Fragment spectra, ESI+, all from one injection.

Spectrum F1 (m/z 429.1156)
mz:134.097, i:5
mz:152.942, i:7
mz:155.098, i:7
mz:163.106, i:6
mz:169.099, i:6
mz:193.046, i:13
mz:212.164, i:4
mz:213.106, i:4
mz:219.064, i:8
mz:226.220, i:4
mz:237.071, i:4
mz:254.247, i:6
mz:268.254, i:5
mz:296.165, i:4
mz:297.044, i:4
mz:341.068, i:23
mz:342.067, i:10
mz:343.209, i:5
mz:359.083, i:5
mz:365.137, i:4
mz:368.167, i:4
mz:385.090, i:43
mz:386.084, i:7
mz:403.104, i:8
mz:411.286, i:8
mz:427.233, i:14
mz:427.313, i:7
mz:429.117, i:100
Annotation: Fragments: 341.068 C18H13O7+, 193.046 C8H10NaO4+. Ion formula probably C20H22NaO9+. tR 5.1 min.

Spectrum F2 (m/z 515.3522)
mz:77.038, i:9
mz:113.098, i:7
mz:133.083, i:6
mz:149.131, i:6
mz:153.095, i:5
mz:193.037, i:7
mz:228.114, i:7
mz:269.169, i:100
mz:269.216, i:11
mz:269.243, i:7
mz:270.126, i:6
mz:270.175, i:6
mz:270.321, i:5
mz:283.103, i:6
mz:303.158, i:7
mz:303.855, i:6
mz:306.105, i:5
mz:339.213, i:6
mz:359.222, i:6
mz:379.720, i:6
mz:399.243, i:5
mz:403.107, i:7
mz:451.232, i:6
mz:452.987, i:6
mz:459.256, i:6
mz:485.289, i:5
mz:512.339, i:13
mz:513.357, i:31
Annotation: Ion C26H52NaO8+, likely [2M+Na]+ of C13H26O4; structure open. This ion alone may not settle the call. tR 5.1 min.

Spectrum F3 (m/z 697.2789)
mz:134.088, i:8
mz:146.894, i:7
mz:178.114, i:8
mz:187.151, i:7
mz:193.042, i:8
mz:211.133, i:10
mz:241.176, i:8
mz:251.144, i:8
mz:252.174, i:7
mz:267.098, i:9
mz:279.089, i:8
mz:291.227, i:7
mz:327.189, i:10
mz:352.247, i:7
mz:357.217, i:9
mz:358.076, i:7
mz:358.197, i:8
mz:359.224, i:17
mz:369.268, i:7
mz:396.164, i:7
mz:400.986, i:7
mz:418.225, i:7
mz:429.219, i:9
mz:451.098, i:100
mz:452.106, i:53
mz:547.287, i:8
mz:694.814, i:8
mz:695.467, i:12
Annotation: No annotation. tR 5.1 min.

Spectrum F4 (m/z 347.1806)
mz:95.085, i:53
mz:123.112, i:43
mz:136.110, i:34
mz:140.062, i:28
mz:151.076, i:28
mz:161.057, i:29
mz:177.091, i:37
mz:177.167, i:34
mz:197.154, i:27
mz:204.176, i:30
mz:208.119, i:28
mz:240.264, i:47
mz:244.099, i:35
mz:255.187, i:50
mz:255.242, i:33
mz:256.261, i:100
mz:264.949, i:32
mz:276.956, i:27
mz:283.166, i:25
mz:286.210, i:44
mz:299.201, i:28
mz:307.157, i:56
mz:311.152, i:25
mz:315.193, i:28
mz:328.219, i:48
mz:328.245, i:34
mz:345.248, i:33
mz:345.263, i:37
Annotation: Ion formula probably C20H27O5+. A better scan would help confirm this. tR 5.2 min.

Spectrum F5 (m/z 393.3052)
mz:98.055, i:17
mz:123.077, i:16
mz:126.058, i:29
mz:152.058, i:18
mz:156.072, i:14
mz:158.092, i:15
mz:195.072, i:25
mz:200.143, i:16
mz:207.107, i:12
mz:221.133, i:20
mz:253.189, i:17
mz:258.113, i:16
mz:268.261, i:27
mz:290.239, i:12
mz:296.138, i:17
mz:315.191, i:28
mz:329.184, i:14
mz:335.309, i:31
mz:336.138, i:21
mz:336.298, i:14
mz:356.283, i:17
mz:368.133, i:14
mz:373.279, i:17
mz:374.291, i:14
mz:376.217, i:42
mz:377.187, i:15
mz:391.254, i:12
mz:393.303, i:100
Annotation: Ion formula probably C21H42N2NaO3+. This ion alone may not settle the call. tR 5.2 min.

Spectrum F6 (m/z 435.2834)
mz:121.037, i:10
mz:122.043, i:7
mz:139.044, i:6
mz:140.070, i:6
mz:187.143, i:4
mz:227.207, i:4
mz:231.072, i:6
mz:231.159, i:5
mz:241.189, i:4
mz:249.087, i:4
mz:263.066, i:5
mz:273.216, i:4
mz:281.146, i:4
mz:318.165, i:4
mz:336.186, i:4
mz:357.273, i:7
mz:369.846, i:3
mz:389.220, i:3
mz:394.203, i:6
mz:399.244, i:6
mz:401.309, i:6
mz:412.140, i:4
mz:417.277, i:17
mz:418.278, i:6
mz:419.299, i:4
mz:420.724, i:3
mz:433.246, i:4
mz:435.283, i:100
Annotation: Formula candidates: C24H39N2O5+ (59% of fragment height). tR 5.3 min.

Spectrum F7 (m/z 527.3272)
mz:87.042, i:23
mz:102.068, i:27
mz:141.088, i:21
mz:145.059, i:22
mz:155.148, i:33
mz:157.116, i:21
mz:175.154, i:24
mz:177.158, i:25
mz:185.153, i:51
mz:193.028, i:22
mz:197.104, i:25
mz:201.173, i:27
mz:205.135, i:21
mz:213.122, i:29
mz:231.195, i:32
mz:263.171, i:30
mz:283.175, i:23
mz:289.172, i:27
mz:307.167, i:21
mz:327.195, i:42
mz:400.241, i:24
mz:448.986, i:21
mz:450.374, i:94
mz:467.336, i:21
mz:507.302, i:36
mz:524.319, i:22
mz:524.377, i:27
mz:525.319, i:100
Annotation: Small ions: 145.059 C5H9N2O3+. tR 5.3 min.

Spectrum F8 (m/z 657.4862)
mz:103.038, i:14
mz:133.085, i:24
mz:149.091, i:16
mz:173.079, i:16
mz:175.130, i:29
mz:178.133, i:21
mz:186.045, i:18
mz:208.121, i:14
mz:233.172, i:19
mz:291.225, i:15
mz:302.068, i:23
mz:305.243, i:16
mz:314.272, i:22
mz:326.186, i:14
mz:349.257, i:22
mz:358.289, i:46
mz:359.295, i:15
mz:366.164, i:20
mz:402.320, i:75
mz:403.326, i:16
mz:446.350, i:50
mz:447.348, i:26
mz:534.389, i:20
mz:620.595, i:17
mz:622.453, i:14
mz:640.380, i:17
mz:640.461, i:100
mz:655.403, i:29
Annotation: Formula candidates: C39H65N2O6+ (78% of fragment height). Neutral losses: NH3 to 640.461, H2O + NH3 to 622.453. Small ions: 103.038 C4H7O3+. tR 5.4 min.

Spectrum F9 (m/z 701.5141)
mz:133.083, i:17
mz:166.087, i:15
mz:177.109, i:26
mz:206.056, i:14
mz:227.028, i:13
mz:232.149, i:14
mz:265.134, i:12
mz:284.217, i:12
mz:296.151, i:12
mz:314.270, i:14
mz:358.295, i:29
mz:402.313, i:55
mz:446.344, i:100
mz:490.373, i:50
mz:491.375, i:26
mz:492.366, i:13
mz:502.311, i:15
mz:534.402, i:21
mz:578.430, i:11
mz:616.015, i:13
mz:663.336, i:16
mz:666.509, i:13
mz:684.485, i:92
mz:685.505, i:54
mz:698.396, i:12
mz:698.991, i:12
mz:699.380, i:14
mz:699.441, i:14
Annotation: Neutral losses: NH3 to 684.485. tR 5.4 min.

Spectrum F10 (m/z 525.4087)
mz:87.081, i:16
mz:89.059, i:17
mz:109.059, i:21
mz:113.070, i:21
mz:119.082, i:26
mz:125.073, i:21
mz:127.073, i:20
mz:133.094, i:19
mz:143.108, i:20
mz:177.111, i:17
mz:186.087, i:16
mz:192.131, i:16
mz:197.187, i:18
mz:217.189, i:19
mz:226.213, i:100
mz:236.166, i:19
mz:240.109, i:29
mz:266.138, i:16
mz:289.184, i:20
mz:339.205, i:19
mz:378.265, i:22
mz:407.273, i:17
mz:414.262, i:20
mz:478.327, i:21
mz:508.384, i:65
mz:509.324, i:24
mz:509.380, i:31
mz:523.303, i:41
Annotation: Neutral losses: NH3 to 508.384. Small ions: 89.059 C4H9O2+. Possible markers: 89.059 (polyethylene glycol unit). tR 5.4 min.

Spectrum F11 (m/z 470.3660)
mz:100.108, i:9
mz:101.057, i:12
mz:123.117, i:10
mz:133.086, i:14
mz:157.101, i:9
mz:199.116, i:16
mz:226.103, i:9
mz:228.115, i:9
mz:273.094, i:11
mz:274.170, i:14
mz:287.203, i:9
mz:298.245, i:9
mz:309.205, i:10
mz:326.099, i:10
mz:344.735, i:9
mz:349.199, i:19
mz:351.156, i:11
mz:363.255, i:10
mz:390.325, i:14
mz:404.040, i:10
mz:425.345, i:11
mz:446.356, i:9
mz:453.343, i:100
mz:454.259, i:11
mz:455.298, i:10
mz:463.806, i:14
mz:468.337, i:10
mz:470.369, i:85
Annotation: Neutral losses: NH3 to 453.343, CH3NO to 425.345. tR 5.6 min.

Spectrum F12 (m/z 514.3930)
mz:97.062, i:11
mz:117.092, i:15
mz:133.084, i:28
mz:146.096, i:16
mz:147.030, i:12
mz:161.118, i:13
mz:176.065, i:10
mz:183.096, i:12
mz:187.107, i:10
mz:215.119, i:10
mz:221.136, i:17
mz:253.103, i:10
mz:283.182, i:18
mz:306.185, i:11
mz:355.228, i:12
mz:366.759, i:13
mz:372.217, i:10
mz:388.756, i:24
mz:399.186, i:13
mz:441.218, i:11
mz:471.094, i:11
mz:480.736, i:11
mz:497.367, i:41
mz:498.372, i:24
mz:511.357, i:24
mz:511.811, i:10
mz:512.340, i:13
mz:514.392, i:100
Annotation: Ion formula probably C25H56NO9+. A better scan would help confirm this. tR 5.6 min.

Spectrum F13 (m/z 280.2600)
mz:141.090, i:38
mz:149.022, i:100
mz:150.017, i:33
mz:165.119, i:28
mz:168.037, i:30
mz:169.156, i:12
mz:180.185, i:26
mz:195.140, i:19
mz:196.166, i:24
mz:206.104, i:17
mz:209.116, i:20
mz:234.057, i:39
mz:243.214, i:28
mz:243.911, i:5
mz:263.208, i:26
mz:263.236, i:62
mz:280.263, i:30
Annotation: Ion formula probably C16H35NNaO+. This ion alone may not settle the call. tR 5.7 min.

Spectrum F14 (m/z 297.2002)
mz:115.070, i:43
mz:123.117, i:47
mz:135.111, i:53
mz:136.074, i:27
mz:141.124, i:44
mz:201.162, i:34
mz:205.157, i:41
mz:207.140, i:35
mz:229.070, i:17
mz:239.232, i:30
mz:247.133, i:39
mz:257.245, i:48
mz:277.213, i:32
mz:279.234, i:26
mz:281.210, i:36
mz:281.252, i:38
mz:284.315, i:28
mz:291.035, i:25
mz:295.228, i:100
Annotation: Ion formula probably C15H30NaO4+. This ion alone may not settle the call. tR 5.8 min.

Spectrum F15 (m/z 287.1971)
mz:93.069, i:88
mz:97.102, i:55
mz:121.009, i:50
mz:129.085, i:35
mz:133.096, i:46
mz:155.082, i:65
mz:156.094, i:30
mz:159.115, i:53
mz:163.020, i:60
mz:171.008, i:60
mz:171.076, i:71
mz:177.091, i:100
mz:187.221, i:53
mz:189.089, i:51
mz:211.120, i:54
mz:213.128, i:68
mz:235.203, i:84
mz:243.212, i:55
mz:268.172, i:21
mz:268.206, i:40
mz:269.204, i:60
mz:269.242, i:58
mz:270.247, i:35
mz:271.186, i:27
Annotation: Ion formula probably C19H27O2+. A better scan would help confirm this. tR 5.8 min.

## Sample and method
Organism: Homo sapiens
Acquired on: maXis
Preparation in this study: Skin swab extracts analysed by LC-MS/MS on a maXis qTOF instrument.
Run details: material: skin swab extract
Study: skin swabs
